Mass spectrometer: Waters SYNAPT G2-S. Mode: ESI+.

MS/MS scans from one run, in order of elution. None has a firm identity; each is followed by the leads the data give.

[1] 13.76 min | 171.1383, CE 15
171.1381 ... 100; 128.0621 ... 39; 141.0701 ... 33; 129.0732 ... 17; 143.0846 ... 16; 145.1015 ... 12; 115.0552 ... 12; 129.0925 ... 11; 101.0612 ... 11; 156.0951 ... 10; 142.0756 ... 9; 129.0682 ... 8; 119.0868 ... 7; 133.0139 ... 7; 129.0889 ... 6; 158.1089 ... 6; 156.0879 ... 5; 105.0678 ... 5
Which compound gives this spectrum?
Tentative composition C10H19O2+. A better scan would help confirm this. Much of the strong signal is not assigned to this ion.

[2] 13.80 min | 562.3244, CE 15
193.0172 ... 100; 503.2496 ... 32; 104.1079 ... 31 = C5H14NO+; 562.3253 ... 19 = C26H54KNO7P+ precursor; 209.0115 ... 17; 504.2564 ... 12; 431.2212 ... 10; 445.2418 ... 8; 502.2971 ... 8; 194.0155 ... 7; 504.2434 ... 7; 184.0746 ... 6 = C7H15KNO2+; 505.2577 ... 6; 489.2270 ... 5; 505.2449 ... 4; 211.0280 ... 4
Which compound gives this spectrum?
A weak lead: LPC 18:0 or its isomer PC O-18:0, C26H54NO7P, [M+K]+. This ion alone may not settle the call.

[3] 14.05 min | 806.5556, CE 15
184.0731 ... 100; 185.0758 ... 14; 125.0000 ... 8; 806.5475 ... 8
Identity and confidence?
Likely the lipid PC 38:7 (C46H78NO8P, [M+H]+). What was isolated is the M+2 isotope of that ion.

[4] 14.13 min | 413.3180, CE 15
336.2890 ... 100 = C21H38NO2+ loss of C2H7NS; 294.2780 ... 81 = C19H36NO+ loss of C4H9NOS; 149.0739 ... 50 = C5H13N2OS+; 413.3201 ... 46 = C23H45N2O2S+ precursor; 102.0385 ... 39; 132.0481 ... 25 = C5H10NOS+; 131.0638 ... 23 = C5H11N2S+; 326.9645 ... 23; 295.2809 ... 17; 121.1016 ... 14 = C9H13+; 327.9689 ... 13; 319.2652 ... 13; 109.1011 ... 11 = C8H13+; 265.2488 ... 11; 328.9637 ... 10; 114.0394 ... 9; 120.0495 ... 9; 135.1147 ... 9
Best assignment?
C23H45N2O2S+; most likely C23H44N2O2S as [M+H]+. No structure assigned.
Candidates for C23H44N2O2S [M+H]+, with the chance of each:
0.18 CCCCCCCCC=CCCCCCCCC(=O)NCCC(=O)NCCS (in silico)
0.82 none of these

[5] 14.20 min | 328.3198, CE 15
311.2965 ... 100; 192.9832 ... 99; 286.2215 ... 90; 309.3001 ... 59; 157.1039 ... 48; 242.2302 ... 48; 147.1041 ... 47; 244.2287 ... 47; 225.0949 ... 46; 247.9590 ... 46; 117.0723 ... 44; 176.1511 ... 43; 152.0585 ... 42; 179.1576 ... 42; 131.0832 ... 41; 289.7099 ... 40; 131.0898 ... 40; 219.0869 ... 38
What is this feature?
Ion formula C20H42NO2+; adduct and structure open. Much of the strong signal is not assigned to this ion.

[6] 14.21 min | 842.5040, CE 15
842.5061 ... 100 = C46H78KNO8P+ precursor; 783.4327 ... 65 = C43H69KO8P+ loss of C3H9N; 784.4352 ... 34 = C42H68KNO8P+ loss of C4H10; 184.0737 ... 26; 661.4771 ... 21; 785.4655 ... 16; 659.4399 ... 9 = C34H69KO7P+ loss of C12H9NO; 662.4745 ... 8; 785.4317 ... 6; 659.4609 ... 5; 660.4590 ... 4; 776.5179 ... 4; 660.4385 ... 4; 786.4717 ... 3
Best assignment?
Likely the lipid PC 38:7 (C46H78NO8P, [M+K]+). This ion alone may not settle the call.

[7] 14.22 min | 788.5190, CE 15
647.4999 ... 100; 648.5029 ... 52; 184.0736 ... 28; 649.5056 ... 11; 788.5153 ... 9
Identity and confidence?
Ion formula C45H75NO8P+; adduct and structure open.

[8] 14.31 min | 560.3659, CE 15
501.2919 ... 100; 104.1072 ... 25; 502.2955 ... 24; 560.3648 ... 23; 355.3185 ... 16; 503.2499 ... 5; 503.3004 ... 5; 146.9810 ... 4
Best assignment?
Ion formula C27H56NNaO7P+; adduct and structure open.

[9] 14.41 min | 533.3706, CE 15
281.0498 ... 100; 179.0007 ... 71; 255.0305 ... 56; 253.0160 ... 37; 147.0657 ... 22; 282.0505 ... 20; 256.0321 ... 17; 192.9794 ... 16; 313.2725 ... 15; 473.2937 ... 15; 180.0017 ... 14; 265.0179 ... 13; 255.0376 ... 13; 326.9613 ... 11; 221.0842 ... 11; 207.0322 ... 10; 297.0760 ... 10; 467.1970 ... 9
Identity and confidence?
Reads as siloxane background ion. A better scan would help confirm this. The spectrum may be mixed.

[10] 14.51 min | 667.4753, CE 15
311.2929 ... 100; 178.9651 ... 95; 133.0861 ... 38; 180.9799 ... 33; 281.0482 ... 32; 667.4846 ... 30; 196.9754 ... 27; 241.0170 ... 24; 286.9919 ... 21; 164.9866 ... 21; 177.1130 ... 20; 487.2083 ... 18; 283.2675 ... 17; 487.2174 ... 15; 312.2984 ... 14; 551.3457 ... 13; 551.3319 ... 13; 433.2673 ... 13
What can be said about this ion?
Fragments with one fitting formula: 133.0861 C6H13O3+. Commonly read as 133.0861 (polyethylene glycol unit), though other structures fit. No confident formula. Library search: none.

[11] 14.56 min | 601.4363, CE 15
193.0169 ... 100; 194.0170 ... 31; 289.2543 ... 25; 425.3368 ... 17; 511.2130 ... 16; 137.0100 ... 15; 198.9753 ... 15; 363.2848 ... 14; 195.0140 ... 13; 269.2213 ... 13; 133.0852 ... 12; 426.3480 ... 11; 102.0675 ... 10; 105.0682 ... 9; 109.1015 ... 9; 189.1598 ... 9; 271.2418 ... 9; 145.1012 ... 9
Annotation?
Fragments with one fitting formula: 145.1012 C11H13+, 109.1015 C8H13+. No confident formula. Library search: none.

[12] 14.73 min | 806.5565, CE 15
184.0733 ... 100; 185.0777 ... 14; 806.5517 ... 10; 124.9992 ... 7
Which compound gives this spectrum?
Likely the lipid PC 38:7 (C46H78NO8P, [M+H]+). What was isolated is the M+2 isotope of that ion.

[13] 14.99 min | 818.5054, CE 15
818.5054 ... 100 = C44H78KNO8P+ precursor; 759.4317 ... 60; 184.0733 ... 43; 760.4339 ... 30; 761.4351 ... 17; 637.4744 ... 16; 635.4572 ... 12; 761.4718 ... 8 = C41H73KNO7P+•; 635.4308 ... 5; 637.4880 ... 5; 638.4771 ... 5; 636.4627 ... 5; 762.4423 ... 4; 637.4457 ... 4; 124.9997 ... 3; 695.4897 ... 3; 637.4301 ... 3; 636.4418 ... 3
Identity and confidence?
Tentative composition C44H78KNO8P+. Class: Glycerophospholipids. This ion alone may not settle the call.

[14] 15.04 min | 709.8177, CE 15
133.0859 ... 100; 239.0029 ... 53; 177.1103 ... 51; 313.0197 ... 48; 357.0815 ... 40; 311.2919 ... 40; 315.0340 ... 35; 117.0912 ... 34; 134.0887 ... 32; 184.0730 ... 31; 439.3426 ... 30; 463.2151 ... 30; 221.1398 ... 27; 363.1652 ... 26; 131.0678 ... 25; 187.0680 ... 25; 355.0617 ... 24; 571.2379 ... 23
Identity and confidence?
Fragments with one fitting formula: 117.0912 C6H13O2+. No confident formula. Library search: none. The spectrum may be mixed.

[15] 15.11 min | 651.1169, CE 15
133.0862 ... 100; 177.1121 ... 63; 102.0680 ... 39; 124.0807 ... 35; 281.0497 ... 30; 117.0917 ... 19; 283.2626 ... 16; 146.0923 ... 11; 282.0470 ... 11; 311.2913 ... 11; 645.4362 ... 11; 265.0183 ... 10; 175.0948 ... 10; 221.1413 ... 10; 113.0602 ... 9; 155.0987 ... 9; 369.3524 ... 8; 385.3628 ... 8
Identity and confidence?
Fragments with one fitting formula: 146.0923 C5H12N3O2+, 133.0862 C6H13O3+, 117.0917 C6H13O2+, 113.0602 C6H9O2+. Commonly read as 133.0862 (polyethylene glycol unit), though other structures fit. No confident formula. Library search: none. The spectrum may be mixed.

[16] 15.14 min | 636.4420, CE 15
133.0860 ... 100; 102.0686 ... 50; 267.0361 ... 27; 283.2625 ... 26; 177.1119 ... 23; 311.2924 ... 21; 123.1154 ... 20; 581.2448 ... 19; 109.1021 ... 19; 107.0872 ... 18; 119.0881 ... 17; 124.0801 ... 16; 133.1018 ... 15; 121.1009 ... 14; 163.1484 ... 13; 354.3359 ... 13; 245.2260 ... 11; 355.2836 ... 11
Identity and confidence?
Fragments with one fitting formula: 163.1484 C12H19+, 133.1018 C10H13+, 121.1009 C9H13+, 109.1021 C8H13+. No confident formula. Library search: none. The spectrum may be mixed.

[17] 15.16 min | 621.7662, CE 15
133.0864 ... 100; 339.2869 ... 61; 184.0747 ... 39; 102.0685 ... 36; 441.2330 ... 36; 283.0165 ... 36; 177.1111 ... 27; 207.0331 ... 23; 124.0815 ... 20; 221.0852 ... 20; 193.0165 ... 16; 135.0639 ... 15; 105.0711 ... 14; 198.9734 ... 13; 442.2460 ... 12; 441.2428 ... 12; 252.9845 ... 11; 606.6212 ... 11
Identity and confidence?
Fragments with one fitting formula: 133.0864 C6H13O3+. Commonly read as 133.0864 (polyethylene glycol unit), though other structures fit. No confident formula. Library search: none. The spectrum may be mixed.

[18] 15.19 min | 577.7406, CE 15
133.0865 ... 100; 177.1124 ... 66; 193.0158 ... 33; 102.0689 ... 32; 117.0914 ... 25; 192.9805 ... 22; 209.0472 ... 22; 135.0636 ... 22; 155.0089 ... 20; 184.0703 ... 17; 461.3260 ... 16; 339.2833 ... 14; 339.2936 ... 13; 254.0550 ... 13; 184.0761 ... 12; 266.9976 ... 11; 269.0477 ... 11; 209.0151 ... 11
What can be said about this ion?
Fragments with one fitting formula: 133.0865 C6H13O3+, 117.0914 C6H13O2+. Commonly read as 133.0865 (polyethylene glycol unit), though other structures fit. No confident formula. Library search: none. The spectrum may be mixed.

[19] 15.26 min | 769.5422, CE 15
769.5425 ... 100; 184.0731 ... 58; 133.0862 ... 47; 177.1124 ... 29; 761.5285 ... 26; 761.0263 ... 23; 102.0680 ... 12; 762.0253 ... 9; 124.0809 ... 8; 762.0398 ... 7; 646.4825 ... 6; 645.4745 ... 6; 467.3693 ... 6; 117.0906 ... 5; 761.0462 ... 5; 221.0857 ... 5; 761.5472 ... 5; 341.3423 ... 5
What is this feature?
Fragments with one fitting formula: 133.0862 C6H13O3+. Commonly read as 133.0862 (polyethylene glycol unit), though other structures fit. No confident formula. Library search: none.

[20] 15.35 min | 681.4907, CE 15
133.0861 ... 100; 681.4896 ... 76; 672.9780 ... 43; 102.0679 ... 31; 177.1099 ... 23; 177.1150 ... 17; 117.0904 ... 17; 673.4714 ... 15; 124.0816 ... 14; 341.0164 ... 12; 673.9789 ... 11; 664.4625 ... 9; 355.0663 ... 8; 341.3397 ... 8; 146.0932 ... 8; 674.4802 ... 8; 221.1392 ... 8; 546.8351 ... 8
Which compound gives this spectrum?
Reads as siloxane background ion. A better scan would help confirm this.

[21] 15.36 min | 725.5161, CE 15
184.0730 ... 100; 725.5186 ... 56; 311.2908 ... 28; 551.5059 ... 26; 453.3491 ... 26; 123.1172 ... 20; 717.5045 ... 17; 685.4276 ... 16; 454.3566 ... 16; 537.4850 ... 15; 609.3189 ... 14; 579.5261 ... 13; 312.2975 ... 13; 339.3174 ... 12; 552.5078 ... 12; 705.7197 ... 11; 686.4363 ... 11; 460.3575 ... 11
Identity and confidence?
Fragments with one fitting formula: 123.1172 C9H15+. No confident formula. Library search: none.

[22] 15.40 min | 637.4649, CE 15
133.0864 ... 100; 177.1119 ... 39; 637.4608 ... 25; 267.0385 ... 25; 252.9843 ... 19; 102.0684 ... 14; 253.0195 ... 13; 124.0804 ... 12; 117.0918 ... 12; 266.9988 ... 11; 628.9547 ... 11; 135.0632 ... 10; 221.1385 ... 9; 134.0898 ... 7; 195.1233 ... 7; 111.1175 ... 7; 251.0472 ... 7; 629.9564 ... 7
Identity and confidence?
Fragments with one fitting formula: 133.0864 C6H13O3+, 117.0918 C6H13O2+, 111.1175 C8H15+. Commonly read as 133.0864 (polyethylene glycol unit), though other structures fit. No confident formula. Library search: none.

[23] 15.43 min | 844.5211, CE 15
844.5220 ... 100 = C46H80KNO8P+ precursor; 785.4496 ... 58 = C43H71KO8P+ loss of C3H9N; 184.0730 ... 28; 786.4518 ... 26; 661.4639 ... 9 = C44H64KNO+•; 661.4815 ... 6; 787.4589 ... 5; 787.4400 ... 5; 662.4813 ... 4; 662.4638 ... 3; 589.4746 ... 3; 277.2179 ... 2 = C18H29O2+
What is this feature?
Likely the lipid PC 38:6 (C46H80NO8P, [M+K]+). This ion alone may not settle the call.

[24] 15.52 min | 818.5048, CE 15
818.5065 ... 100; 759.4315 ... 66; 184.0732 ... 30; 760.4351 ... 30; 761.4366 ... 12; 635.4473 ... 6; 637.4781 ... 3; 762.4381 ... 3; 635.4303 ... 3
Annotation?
Ion formula C44H78KNO8P+; adduct and structure open. This ion alone may not settle the call.

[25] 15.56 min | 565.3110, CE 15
341.3037 ... 100 = C21H41O3+; 155.0102 ... 29 = C3H8O5P+; 342.3068 ... 22; 193.0172 ... 13; 184.0738 ... 4; 343.3105 ... 4
What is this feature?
A weak lead: LPI 18:0, C27H53O12P, [M+H-2H2O]+.
